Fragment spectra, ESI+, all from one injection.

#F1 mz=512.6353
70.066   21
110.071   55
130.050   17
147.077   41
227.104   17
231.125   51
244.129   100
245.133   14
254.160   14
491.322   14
Small ions: 147.077 C5H11N2O3+, 130.050 C5H8NO3+, 110.071 C5H8N3+, 70.066 C4H8N+. Retention time: 3.1 min.

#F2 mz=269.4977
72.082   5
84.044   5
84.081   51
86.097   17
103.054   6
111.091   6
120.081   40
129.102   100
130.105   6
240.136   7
No annotation. Retention time: 3.2 min.

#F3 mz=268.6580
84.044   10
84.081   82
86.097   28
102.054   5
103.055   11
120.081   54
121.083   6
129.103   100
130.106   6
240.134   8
Unknown. Retention time: 3.2 min.

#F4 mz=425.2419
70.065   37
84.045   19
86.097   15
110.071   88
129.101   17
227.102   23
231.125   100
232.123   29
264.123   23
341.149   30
Small ions: 110.071 C5H8N3+, 86.097 C5H12N+, 70.065 C4H8N+. Retention time: 3.2 min.

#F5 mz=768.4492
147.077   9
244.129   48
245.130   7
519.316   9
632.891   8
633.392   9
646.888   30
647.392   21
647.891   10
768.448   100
Small ions: 147.077 C5H11N2O3+. Retention time: 3.2 min.

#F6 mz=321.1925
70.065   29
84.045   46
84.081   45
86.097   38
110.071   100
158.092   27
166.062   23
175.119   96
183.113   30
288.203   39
Ranked ion formulas (unconfirmed): C16H25N4O3+ (score 0.55, explains 91%). The first would be C16H24N4O3 as [M+H]+. Assuming C16H25N4O3+: main product ions: 183.113 C9H15N2O2+, 175.119 C6H15N4O2+, 166.062 C7H8N3O2+, 158.092 C6H12N3O2+, 110.071 C5H8N3+, 86.097 C5H12N+, 84.081 C5H10N+, 84.045 C4H6NO+, 70.065 C4H8N+. Retention time: 3.3 min.

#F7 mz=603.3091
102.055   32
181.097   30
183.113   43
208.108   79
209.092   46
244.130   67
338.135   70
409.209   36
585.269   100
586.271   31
Small ions: 102.055 C4H8NO2+. Retention time: 3.3 min.

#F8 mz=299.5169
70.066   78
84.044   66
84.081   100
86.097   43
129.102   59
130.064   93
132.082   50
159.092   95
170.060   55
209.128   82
Small ions: 84.044 C4H6NO+, 70.066 C4H8N+. Retention time: 3.3 min.

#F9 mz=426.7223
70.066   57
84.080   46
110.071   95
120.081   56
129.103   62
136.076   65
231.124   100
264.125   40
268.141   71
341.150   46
Small ions: 136.076 C8H10NO+, 120.081 C8H10N+, 110.071 C5H8N3+, 84.080 C5H10N+, 70.066 C4H8N+. Retention time: 3.3 min.

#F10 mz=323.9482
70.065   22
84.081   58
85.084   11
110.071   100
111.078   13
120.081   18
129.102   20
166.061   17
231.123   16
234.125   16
Small ions: 120.081 C8H10N+, 110.071 C5H8N3+, 84.081 C5H10N+, 70.065 C4H8N+. Retention time: 3.3 min.

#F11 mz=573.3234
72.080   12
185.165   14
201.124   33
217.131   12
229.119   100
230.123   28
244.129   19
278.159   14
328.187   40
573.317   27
Small ions: 72.080 C4H10N+. Retention time: 3.4 min.

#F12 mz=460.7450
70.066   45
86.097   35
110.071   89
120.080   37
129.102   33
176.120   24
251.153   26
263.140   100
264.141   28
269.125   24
Small ions: 129.102 C6H13N2O+. Retention time: 3.5 min.

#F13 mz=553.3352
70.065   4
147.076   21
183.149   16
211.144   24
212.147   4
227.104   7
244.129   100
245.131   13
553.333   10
Tentatively CC(C)CC(N)C(=O)N1CCCC1C(=O)NC(C(=O)N1CCCC1C(=O)NC(CCC(N)=O)C(=O)O)C(C)C or a related isomer (C26H44N6O7, [M+H]+). Confidence 0.54. Retention time: 3.5 min.
Candidates for C26H44N6O7 [M+H]+, with the chance of each: CC(C)CC(N)C(=O)N1CCCC1C(=O)NC(C(=O)N1CCCC1C(=O)NC(CCC(N)=O)C(=O)O)C(C)C (54%) | CCC(C)C(N)C(=O)N1CCCC1C(=O)NC(C(=O)N1CCCC1C(=O)NC(CCC(N)=O)C(=O)O)C(C)C (in silico) (7%) | none of these (39%)
Peak formulas, by exact mass: m/z 553.333 C26H45N6O7+ precursor | m/z 244.129 C10H18N3O4+ | m/z 211.144 C11H19N2O2+ | m/z 183.149 C10H19N2O+ | m/z 147.076 C5H11N2O3+

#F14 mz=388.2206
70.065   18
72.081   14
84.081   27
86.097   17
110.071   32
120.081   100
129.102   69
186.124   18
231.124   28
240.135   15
Small ions: 129.102 C6H13N2O+, 120.081 C8H10N+, 110.071 C5H8N3+, 86.097 C5H12N+, 84.081 C5H10N+, 72.081 C4H10N+, 70.065 C4H8N+. Retention time: 3.6 min.

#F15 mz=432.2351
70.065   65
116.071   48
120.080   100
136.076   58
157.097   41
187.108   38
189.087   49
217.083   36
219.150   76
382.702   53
Small ions: 157.097 C7H13N2O2+, 136.076 C8H10NO+, 120.080 C8H10N+, 116.071 C5H10NO2+, 70.065 C4H8N+. Retention time: 3.6 min.

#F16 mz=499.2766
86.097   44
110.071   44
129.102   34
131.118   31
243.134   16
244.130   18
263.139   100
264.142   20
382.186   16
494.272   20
Small ions: 131.118 C6H15N2O+, 129.102 C6H13N2O+, 110.071 C5H8N3+, 86.097 C5H12N+. Ranked ion formulas (unconfirmed): C23H39N4O8+ (score 0.17, explains 87%). Retention time: 3.6 min.

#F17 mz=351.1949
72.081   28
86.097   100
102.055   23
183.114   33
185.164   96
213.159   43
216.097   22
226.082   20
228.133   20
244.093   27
Small ions: 102.055 C4H8NO2+, 86.097 C5H12N+. Retention time: 3.7 min.

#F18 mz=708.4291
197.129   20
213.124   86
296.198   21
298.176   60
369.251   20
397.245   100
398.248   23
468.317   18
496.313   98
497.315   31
[M+H]+ of C34H57N7O9; probably CC(C)C(NC(=O)C(NC(=O)C1CCCN1C(=O)C(N)C(C)O)C(C)C)C(=O)NC(C(=O)N1CCCC1C(=O)N1CCCC1C(=O)O)C(C)C or a near isomer. Likely class: Polypeptides. Confidence 0.79. Retention time: 3.8 min.
Candidates for C34H57N7O9 [M+H]+, with the chance of each: CC(C)C(NC(=O)C(NC(=O)C1CCCN1C(=O)C(N)C(C)O)C(C)C)C(=O)NC(C(=O)N1CCCC1C(=O)N1CCCC1C(=O)O)C(C)C (79%) | none of these (21%)
Peak formulas, by exact mass: m/z 496.313 C24H42N5O6+ | m/z 397.245 C19H33N4O5+ | m/z 369.251 C18H33N4O4+ | m/z 298.176 C14H24N3O4+ | m/z 296.198 C15H26N3O3+ | m/z 213.124 C10H17N2O3+ | m/z 197.129 C10H17N2O2+

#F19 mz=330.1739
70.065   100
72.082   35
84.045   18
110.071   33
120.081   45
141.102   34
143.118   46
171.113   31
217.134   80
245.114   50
Small ions: 171.113 C8H15N2O2+, 143.118 C7H15N2O+, 141.102 C7H13N2O+, 120.081 C8H10N+, 110.071 C5H8N3+, 84.045 C4H6NO+, 70.065 C4H8N+. Retention time: 3.9 min.

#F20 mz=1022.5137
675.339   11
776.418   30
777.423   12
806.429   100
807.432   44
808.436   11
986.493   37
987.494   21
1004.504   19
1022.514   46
Mass differences fit H2O to 1004.504, 2 H2O to 986.493. Retention time: 3.9 min.

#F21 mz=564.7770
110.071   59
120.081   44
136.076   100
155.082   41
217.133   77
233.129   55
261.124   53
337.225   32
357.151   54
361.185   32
Small ions: 155.082 C7H11N2O2+, 136.076 C8H10NO+, 120.081 C8H10N+, 110.071 C5H8N3+. Retention time: 3.9 min.

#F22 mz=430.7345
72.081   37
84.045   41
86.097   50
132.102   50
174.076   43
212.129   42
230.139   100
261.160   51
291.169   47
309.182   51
Small ions: 174.076 C7H12NO4+, 132.102 C6H14NO2+, 86.097 C5H12N+, 84.045 C4H6NO+, 72.081 C4H10N+. Retention time: 3.9 min.

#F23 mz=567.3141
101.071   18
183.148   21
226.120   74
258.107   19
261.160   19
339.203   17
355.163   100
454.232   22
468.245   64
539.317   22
Mass differences fit CO to 539.317. Small ions: 101.071 C4H9N2O+. Retention time: 4.0 min.

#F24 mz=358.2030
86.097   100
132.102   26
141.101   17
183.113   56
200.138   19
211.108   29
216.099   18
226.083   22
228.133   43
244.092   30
Small ions: 132.102 C6H14NO2+, 86.097 C5H12N+. Retention time: 4.0 min.

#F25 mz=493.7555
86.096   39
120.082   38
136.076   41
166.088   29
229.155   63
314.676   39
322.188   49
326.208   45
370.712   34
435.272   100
Small ions: 136.076 C8H10NO+, 86.096 C5H12N+. Retention time: 4.0 min.

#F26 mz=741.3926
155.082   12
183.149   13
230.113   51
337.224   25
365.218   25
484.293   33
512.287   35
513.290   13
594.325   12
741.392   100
Tentatively CCC(C)C(NC(=O)C1CCCN1C(=O)CNC(=O)C1CCCN1C(=O)C(N)Cc1ccccc1)C(=O)N1CCCC1C(=O)NC(CC(N)=O)C(=O)O or a related isomer (C36H52N8O9, [M+H]+). Confidence 0.55. Retention time: 4.0 min.
Candidates for C36H52N8O9 [M+H]+, with the chance of each: CCC(C)C(NC(=O)C1CCCN1C(=O)CNC(=O)C1CCCN1C(=O)C(N)Cc1ccccc1)C(=O)N1CCCC1C(=O)NC(CC(N)=O)C(=O)O (55%) | CC(C)CC(NC(=O)C1CCCN1C(=O)CNC(=O)C1CCCN1C(=O)C(N)Cc1ccccc1)C(=O)N1CCCC1C(=O)NC(CC(N)=O)C(=O)O (in silico) (3%) | none of these (42%)
Peak formulas, by exact mass: m/z 741.392 C36H53N8O9+ precursor | m/z 594.325 C27H44N7O8+ | m/z 484.293 C26H38N5O4+ | m/z 337.224 C17H29N4O3+ | m/z 230.113 C9H16N3O4+ | m/z 183.149 C10H19N2O+ | m/z 155.082 C7H11N2O2+

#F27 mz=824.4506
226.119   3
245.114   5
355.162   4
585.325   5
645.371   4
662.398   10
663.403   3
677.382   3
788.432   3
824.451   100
Mass differences fit C6H10O5 to 662.398. Retention time: 4.1 min.

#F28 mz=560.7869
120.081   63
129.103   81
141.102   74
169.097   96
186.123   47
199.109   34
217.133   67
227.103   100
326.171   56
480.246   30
Small ions: 169.097 C8H13N2O2+, 141.102 C7H13N2O+, 129.103 C6H13N2O+, 120.081 C8H10N+. Retention time: 4.2 min.

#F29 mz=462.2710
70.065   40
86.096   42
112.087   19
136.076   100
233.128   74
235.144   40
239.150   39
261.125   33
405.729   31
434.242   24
Small ions: 136.076 C8H10NO+, 112.087 C5H10N3+, 86.096 C5H12N+, 70.065 C4H8N+. Retention time: 4.2 min.

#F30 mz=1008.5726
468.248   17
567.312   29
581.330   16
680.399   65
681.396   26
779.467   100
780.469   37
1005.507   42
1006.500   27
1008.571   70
Tentatively CCC(C)C(NC(=O)C(CCC(=O)O)NC(=O)C(CC(C)C)NC(=O)C(CCC(N)=O)NC(=O)C1CCCN1C(=O)C(N)C(C)C)C(=O)NC(C(=O)N1CCCC1C(=O)NC(CC(N)=O)C(=O)O)C(C)C or a related isomer (C46H77N11O14, [M+H]+). Confidence 0.61. Retention time: 4.2 min.
Candidates for C46H77N11O14 [M+H]+, with the chance of each: CCC(C)C(NC(=O)C(CCC(=O)O)NC(=O)C(CC(C)C)NC(=O)C(CCC(N)=O)NC(=O)C1CCCN1C(=O)C(N)C(C)C)C(=O)NC(C(=O)N1CCCC1C(=O)NC(CC(N)=O)C(=O)O)C(C)C (61%) | none of these (39%)
Peak formulas, by exact mass: m/z 1008.571 C46H78N11O14+ precursor | m/z 468.248 C22H30N9O3+

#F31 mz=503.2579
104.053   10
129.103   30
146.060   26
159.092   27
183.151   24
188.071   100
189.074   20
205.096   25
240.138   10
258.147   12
Small ions: 159.092 C10H11N2+, 129.103 C6H13N2O+. Retention time: 4.2 min.

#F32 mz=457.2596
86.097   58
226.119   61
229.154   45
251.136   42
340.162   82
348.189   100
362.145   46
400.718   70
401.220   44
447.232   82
Small ions: 86.097 C5H12N+. Retention time: 4.3 min.

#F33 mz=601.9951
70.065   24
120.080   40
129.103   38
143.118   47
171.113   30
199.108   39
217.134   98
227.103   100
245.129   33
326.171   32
Small ions: 171.113 C8H15N2O2+, 143.118 C7H15N2O+, 70.065 C4H8N+. Retention time: 4.4 min.

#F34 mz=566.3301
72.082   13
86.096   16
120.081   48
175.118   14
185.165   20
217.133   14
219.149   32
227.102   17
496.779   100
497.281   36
Small ions: 120.081 C8H10N+, 86.096 C5H12N+. Retention time: 4.4 min.

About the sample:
Source given for the study: food metagenome
MS platform: maXis
Preparation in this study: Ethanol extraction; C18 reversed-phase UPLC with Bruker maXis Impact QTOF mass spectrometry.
Extract: ethanol
Material: food
Method: C18 RP-UPLC, Bruker maXis Impact QTOF
Project: ONR - Human Diet - QTOF
